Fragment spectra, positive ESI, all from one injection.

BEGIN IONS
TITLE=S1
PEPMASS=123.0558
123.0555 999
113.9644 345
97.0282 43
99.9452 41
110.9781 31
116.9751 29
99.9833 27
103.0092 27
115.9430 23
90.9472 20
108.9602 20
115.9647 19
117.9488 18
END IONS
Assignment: Ion formula probably C6H7N2O+. Retention 814 s.

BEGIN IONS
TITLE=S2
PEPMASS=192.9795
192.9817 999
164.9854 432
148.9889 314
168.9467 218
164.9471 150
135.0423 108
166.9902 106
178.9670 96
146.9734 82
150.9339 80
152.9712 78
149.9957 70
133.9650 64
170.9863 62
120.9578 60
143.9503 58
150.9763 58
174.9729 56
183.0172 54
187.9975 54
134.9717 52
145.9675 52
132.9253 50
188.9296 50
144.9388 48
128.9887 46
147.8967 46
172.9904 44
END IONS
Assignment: Likely inorganic or metal-containing ion. A better scan would help confirm this. Estimated probability 0.78. Retention 827 s.

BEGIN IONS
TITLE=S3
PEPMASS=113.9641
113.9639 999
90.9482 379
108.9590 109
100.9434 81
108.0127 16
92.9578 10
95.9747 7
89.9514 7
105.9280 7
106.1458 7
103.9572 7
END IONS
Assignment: Reads as iron adduct ion (FeC2H4NO+). Estimated probability 0.96. Retention 824 s.

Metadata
Organism: Mus musculus
Mass spectrometer: maXis
Material: placenta
Title: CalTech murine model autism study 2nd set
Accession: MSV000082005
